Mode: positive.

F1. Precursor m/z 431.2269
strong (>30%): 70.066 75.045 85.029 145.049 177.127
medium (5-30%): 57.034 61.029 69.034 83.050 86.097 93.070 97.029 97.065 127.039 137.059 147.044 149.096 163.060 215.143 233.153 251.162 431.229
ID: By mass alone: 149.096 C10H13O+, 127.039 C6H7O3+, 97.065 C6H9O+, 97.029 C5H5O2+, 93.070 C7H9+, 86.097 C5H12N+, 85.029 C4H5O2+, 83.050 C5H7O+. CE 27.5.

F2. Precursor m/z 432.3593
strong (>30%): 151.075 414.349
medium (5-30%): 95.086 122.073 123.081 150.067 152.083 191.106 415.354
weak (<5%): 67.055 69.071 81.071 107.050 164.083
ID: Losses from the precursor: H2O to 414.349. Ranked ion formulas (unconfirmed): C26H46N3O2+ (84% of fragment height). Top candidate: [M+H]+ of C26H45N3O2. If C26H46N3O2+: peaks explained: 414.349 C26H44N3O+, 191.106 C12H15O2+, 151.075 C9H11O2+, 123.081 C8H11O+, 107.050 C7H7O+, 95.086 C7H11+, 67.055 C5H7+. CE 27.5.

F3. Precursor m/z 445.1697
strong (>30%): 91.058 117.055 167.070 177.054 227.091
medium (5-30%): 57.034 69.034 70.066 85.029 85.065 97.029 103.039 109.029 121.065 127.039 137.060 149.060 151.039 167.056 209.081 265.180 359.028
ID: Losses from the precursor: C12H20O10 to 121.065. By mass alone: 137.060 C8H9O2+, 127.039 C6H7O3+, 121.065 C8H9O+, 117.055 C5H9O3+, 109.029 C6H5O2+, 103.039 C4H7O3+, 97.029 C5H5O2+, 85.065 C5H9O+, 85.029 C4H5O2+. CE 27.5.

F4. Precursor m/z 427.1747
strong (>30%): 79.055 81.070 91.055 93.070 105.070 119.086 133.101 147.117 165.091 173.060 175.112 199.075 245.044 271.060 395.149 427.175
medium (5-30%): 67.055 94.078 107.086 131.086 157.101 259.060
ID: Best ion formula, uncertain: C24H27O7+. Estimated probability 0.72. CE 27.5.
Peak formulas, by exact mass: 67.055 C5H7+; 79.055 C6H7+; 81.070 C6H9+; 91.055 C7H7+; 93.070 C7H9+; 105.070 C8H9+; 107.086 C8H11+; 119.086 C9H11+; 131.086 C10H11+; 133.101 C10H13+; 147.117 C11H15+; 157.101 C12H13+; 165.091 C10H13O2+; 173.060 C11H9O2+; 175.112 C12H15O+; 199.075 C13H11O2+; 245.044 C13H9O5+ (loss of C11H18O2); 259.060 C14H11O5+ (loss of C10H16O2); 271.060 C15H11O5+ (loss of C9H16O2); 395.149 C23H23O6+ (loss of CH4O); 427.175 C24H27O7+ precursor

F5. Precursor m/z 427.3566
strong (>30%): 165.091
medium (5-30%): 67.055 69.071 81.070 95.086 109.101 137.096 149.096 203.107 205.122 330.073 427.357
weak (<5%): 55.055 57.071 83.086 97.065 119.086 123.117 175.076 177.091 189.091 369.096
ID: C29H47O2+; most likely C29H46O2 as [M+H]+. No structure assigned. Class: Prenol lipids. Estimated probability 0.83. CE 27.5.
Structure candidates for C29H46O2 [M+H]+, most likely first: CC(C)=CCCC(C)=CCCC(C)CCCC1(C)CCc2c(C)c(O)c(C)c(C)c2O1, p=49%; other, p=51%
Peak formulas, by exact mass: 67.055 C5H7+; 69.071 C5H9+; 81.070 C6H9+; 83.086 C6H11+; 95.086 C7H11+; 109.101 C8H13+; 137.096 C9H13O+; 149.096 C10H13O+; 165.091 C10H13O2+; 177.091 C11H13O2+; 203.107 C13H15O2+; 205.122 C13H17O2+; 427.357 C29H47O2+ precursor

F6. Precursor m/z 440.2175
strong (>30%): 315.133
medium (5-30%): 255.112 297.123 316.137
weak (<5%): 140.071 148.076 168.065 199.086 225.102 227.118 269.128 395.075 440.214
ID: Best ion formula, uncertain: C24H30N3O5+. Estimated probability 0.69. CE 27.5.
Peak formulas, by exact mass: 148.076 C9H10NO+; 255.112 C15H15N2O2+ (loss of C9H15NO3); 297.123 C17H17N2O3+ (loss of C7H13NO2); 315.133 C17H19N2O4+ (loss of C7H11NO); 440.214 C24H30N3O5+ precursor

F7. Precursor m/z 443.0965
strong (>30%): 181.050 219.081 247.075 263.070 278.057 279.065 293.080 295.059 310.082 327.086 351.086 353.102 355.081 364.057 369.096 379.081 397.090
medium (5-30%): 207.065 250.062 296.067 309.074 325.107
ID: C22H19O10+; most likely C22H18O10 as [M+H]+. No structure assigned. Estimated probability 0.75. CE 27.5.
Peak formulas, by exact mass: 181.050 C9H9O4+; 207.065 C11H11O4+; 219.081 C16H11O+; 247.075 C17H11O2+ (loss of C5H8O8); 250.062 C16H10O3+•; 263.070 C17H11O3+ (loss of C5H8O7); 278.057 C17H10O4+•; 279.065 C17H11O4+ (loss of C5H8O6); 293.080 C18H13O4+ (loss of C4H6O6); 295.059 C17H11O5+ (loss of C5H8O5); 296.067 C17H12O5+•; 325.107 C19H17O5+ (loss of C3H2O5); 327.086 C18H15O6+ (loss of C4H4O4); 351.086 C20H15O6+ (loss of C2H4O4); 353.102 C20H17O6+ (loss of C2H2O4); 355.081 C19H15O7+ (loss of C3H4O3); 364.057 C20H12O7+•; 369.096 C20H17O7+ (loss of C2H2O3); 379.081 C21H15O7+ (loss of CH2O2 + H2O)

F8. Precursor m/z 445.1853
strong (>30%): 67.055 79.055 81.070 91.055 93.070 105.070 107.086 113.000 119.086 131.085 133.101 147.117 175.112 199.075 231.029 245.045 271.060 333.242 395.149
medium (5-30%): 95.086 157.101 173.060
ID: C24H29O8+; most likely C24H28O8 as [M+H]+. No structure assigned. Estimated probability 0.83. CE 27.5.
Peak formulas, by exact mass: 67.055 C5H7+; 79.055 C6H7+; 81.070 C6H9+; 91.055 C7H7+; 93.070 C7H9+; 95.086 C7H11+; 105.070 C8H9+; 107.086 C8H11+; 119.086 C9H11+; 131.085 C10H11+; 133.101 C10H13+; 147.117 C11H15+; 157.101 C12H13+; 173.060 C11H9O2+; 175.112 C12H15O+; 199.075 C13H11O2+; 231.029 C12H7O5+; 245.045 C13H9O5+; 271.060 C15H11O5+ (loss of C9H18O3); 395.149 C23H23O6+ (loss of CH6O2)

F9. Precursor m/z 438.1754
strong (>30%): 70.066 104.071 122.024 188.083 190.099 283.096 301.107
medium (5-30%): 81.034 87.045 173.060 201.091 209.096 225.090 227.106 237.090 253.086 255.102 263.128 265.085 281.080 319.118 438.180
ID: Ion formula C21H28NO9+; adduct and structure open. Estimated probability 0.97. CE 27.5.
Peak formulas, by exact mass: 81.034 C5H5O+; 87.045 C4H7O2+; 173.060 C11H9O2+; 188.083 C12H12O2+•; 190.099 C12H14O2+•; 201.091 C13H13O2+; 209.096 C15H13O+; 225.090 C15H13O2+; 227.106 C15H15O2+; 237.090 C16H13O2+; 255.102 C16H15O3+ (loss of C5H13NO6); 263.128 C15H19O4+ (loss of C6H9NO5); 301.107 C17H17O5+ (loss of C4H11NO4); 319.118 C17H19O6+ (loss of C4H9NO3); 438.180 C21H28NO9+ precursor

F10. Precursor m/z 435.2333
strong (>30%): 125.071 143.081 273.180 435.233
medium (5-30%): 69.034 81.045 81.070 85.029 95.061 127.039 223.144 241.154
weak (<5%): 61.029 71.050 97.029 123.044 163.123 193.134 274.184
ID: Best ion formula, uncertain: C19H35N2O9+. Estimated probability 0.65. CE 27.5.
Peak formulas, by exact mass: 69.034 C4H5O+; 81.045 C4H5N2+; 81.070 C6H9+; 85.029 C4H5O2+; 95.061 C5H7N2+; 97.029 C5H5O2+; 125.071 C6H9N2O+; 127.039 C6H7O3+; 143.081 C6H11N2O2+; 163.123 C10H15N2+; 223.144 C12H19N2O2+; 241.154 C12H21N2O3+ (loss of C7H14O6); 273.180 C13H25N2O4+ (loss of C6H10O5); 435.233 C19H35N2O9+ precursor

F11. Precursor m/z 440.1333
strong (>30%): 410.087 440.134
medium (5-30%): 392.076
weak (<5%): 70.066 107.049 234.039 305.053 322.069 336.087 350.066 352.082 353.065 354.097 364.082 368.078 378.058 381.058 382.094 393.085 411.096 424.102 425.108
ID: Ranked ion formulas (unconfirmed): C23H22NO8+ (79% of fragment height); C15H26N3O10S+ (87% of fragment height). If C23H22NO8+: fragment formulas: 424.102 C22H18NO8+, 410.087 C21H16NO8+, 392.076 C21H14NO7+, 364.082 C20H14NO6+, 350.066 C19H12NO6+, 234.039 C11H8NO5+. CE 27.5.

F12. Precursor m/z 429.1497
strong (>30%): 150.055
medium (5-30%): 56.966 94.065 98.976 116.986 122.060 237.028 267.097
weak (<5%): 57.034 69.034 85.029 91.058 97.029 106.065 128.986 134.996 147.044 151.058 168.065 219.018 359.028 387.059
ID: Losses from the precursor: C6H10O5 to 267.097. By mass alone: 122.060 C7H8NO+, 94.065 C6H8N+. CE 27.5.

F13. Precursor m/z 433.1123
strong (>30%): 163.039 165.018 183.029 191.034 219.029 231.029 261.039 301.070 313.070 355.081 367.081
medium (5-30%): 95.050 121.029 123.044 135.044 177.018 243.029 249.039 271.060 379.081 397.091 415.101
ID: [M+H-H2O]+ of C21H22O11; probably O=C1CC(c2ccc(O)c(O)c2)Oc2cc(O)c(C3OC(CO)C(O)C(O)C3O)c(O)c21 or a near isomer. Estimated probability 0.76. CE 27.5.
Structure candidates for C21H22O11 [M+H-H2O]+, most likely first: O=C1CC(c2ccc(O)c(O)c2)Oc2cc(O)c(C3OC(CO)C(O)C(O)C3O)c(O)c21, p=12%; O=C1CC(c2cc(O)cc(O)c2)Oc2cc(O)c(C3OC(CO)C(O)C(O)C3O)c(O)c21 (in silico), p=5%; other, p=83%
Peak formulas, by exact mass: 95.050 C6H7O+; 121.029 C7H5O2+; 123.044 C7H7O2+; 135.044 C8H7O2+; 163.039 C9H7O3+; 165.018 C8H5O4+; 177.018 C9H5O4+; 183.029 C8H7O5+; 191.034 C10H7O4+; 219.029 C11H7O5+; 231.029 C12H7O5+; 243.029 C13H7O5+ (loss of C8H14O5); 249.039 C12H9O6+ (loss of C9H12O4); 261.039 C13H9O6+ (loss of C8H12O4); 271.060 C15H11O5+ (loss of C6H10O5); 301.070 C16H13O6+ (loss of C5H8O4); 313.070 C17H13O6+ (loss of C4H8O4); 355.081 C19H15O7+ (loss of C2H6O3); 367.081 C20H15O7+ (loss of CH6O3); 379.081 C21H15O7+ (loss of 3 H2O); 397.091 C21H17O8+ (loss of 2 H2O); 415.101 C21H19O9+ (loss of H2O)

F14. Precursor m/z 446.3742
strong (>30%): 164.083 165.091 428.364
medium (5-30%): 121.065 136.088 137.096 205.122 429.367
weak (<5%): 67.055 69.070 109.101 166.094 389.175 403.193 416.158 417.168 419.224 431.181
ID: Losses from the precursor: H2O to 428.364. Ranked ion formulas (unconfirmed): C27H48N3O2+ (66% of fragment height). Top candidate: [M+H]+ of C27H47N3O2. If C27H48N3O2+: assigned ions: 428.364 C27H46N3O+, 205.122 C13H17O2+, 165.091 C10H13O2+, 137.096 C9H13O+, 121.065 C8H9O+, 109.101 C8H13+. CE 27.5.

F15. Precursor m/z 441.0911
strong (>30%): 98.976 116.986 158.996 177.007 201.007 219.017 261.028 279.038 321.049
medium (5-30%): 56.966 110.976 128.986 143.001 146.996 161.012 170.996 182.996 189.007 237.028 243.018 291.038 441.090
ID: Reads as metal adduct ion. Estimated probability 0.61. CE 27.5.

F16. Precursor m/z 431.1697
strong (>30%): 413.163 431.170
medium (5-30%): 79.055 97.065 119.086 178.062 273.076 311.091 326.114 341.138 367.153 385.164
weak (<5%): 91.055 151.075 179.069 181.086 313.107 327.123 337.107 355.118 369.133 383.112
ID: C23H27O8+; most likely C23H26O8 as [M+H]+. No structure assigned. Estimated probability 0.93. CE 27.5.
Peak formulas, by exact mass: 79.055 C6H7+; 91.055 C7H7+; 97.065 C6H9O+; 119.086 C9H11+; 151.075 C9H11O2+; 178.062 C10H10O3+•; 181.086 C10H13O3+; 273.076 C15H13O5+ (loss of C8H14O3); 311.091 C18H15O5+ (loss of C5H12O3); 313.107 C18H17O5+ (loss of C5H10O3); 327.123 C19H19O5+ (loss of C4H8O3); 337.107 C20H17O5+ (loss of C3H10O3); 341.138 C20H21O5+ (loss of C3H6O3); 355.118 C20H19O6+ (loss of C3H8O2); 367.153 C22H23O5+ (loss of CH2O2 + H2O); 369.133 C21H21O6+ (loss of C2H6O2); 383.112 C21H19O7+ (loss of C2H8O); 385.164 C22H25O6+ (loss of CH2O2); 431.170 C23H27O8+ precursor

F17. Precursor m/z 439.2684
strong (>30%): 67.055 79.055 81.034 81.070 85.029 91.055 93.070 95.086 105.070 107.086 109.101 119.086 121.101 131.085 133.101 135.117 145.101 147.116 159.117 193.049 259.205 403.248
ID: C24H39O7+; most likely C24H38O7 as [M+H]+. No structure assigned. Estimated probability 0.83. CE 27.5.
Peak formulas, by exact mass: 67.055 C5H7+; 79.055 C6H7+; 81.034 C5H5O+; 81.070 C6H9+; 85.029 C4H5O2+; 91.055 C7H7+; 93.070 C7H9+; 95.086 C7H11+; 105.070 C8H9+; 107.086 C8H11+; 109.101 C8H13+; 119.086 C9H11+; 121.101 C9H13+; 131.085 C10H11+; 133.101 C10H13+; 135.117 C10H15+; 145.101 C11H13+; 147.116 C11H15+; 159.117 C12H15+; 193.049 C10H9O4+; 259.205 C18H27O+ (loss of C6H12O6); 403.248 C24H35O5+ (loss of 2 H2O)

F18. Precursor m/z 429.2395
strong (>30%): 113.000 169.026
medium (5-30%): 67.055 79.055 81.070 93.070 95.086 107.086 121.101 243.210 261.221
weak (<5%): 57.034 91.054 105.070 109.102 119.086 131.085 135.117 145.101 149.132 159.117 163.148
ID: Ranked ion formulas (unconfirmed): C22H38O6P+ (92% of fragment height). Top candidate: [M+H]+ of C22H37O6P. If C22H38O6P+: main product ions: 261.221 C18H29O+, 243.210 C18H27+, 169.026 C4H10O5P+, 149.132 C11H17+, 135.117 C10H15+, 121.101 C9H13+, 113.000 CH6O4P+, 109.102 C8H13+, 107.086 C8H11+, 105.070 C8H9+, 95.086 C7H11+, 93.070 C7H9+, 91.054 C7H7+, 81.070 C6H9+, 79.055 C6H7+, 67.055 C5H7+, 57.034 C3H5O+. CE 27.5.

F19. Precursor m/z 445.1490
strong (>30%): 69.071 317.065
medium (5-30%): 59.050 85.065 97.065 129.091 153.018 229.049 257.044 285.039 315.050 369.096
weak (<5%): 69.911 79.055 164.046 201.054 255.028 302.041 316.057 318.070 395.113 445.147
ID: C23H25O9+; most likely C23H24O9 as [M+H]+. No structure assigned. Estimated probability 0.85. CE 27.5.
Peak formulas, by exact mass: 59.050 C3H7O+; 69.071 C5H9+; 85.065 C5H9O+; 97.065 C6H9O+; 129.091 C7H13O2+; 153.018 C7H5O4+; 229.049 C13H9O4+; 257.044 C14H9O5+ (loss of C9H16O4); 285.039 C15H9O6+ (loss of C8H16O3); 315.050 C16H11O7+ (loss of C7H14O2); 317.065 C16H13O7+ (loss of C7H12O2); 369.096 C20H17O7+ (loss of C3H8O2); 445.147 C23H25O9+ precursor

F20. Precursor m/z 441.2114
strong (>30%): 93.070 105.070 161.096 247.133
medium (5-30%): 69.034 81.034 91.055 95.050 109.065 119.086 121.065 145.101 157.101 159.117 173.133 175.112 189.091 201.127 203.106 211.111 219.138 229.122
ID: C22H33O9+; most likely C22H32O9 as [M+H]+. No structure assigned. Estimated probability 0.85. CE 27.5.
Peak formulas, by exact mass: 69.034 C4H5O+; 81.034 C5H5O+; 91.055 C7H7+; 93.070 C7H9+; 95.050 C6H7O+; 105.070 C8H9+; 109.065 C7H9O+; 119.086 C9H11+; 121.065 C8H9O+; 145.101 C11H13+; 157.101 C12H13+; 159.117 C12H15+; 161.096 C11H13O+; 173.133 C13H17+; 175.112 C12H15O+; 189.091 C12H13O2+; 201.127 C14H17O+; 203.106 C13H15O2+; 211.111 C15H15O+; 219.138 C14H19O2+; 229.122 C15H17O2+; 247.133 C15H19O3+ (loss of C7H14O6)

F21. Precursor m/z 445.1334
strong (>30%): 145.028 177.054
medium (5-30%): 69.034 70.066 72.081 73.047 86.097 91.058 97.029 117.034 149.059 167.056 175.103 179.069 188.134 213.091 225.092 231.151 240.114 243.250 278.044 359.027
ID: By mass alone: 86.097 C5H12N+, 72.081 C4H10N+, 69.034 C4H5O+. Possible markers: 86.097 (leucine or isoleucine immonium). CE 27.5.

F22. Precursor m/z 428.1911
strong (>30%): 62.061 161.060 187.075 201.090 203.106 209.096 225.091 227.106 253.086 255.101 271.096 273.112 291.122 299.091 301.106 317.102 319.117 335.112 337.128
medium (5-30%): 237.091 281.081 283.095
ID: Best ion formula, uncertain: C20H30NO9+. Estimated probability 0.63. CE 27.5.
Peak formulas, by exact mass: 161.060 C10H9O2+; 187.075 C12H11O2+; 201.090 C13H13O2+; 203.106 C13H15O2+; 209.096 C15H13O+; 225.091 C15H13O2+; 227.106 C15H15O2+; 281.081 C17H13O4+ (loss of C3H17NO5); 291.122 C16H19O5+ (loss of C4H11NO4); 299.091 C17H15O5+ (loss of C3H15NO4); 301.106 C17H17O5+ (loss of C3H13NO4); 317.102 C17H17O6+ (loss of C3H13NO3); 319.117 C17H19O6+ (loss of C3H11NO3); 335.112 C17H19O7+ (loss of C3H11NO2); 337.128 C17H21O7+ (loss of C3H9NO2)
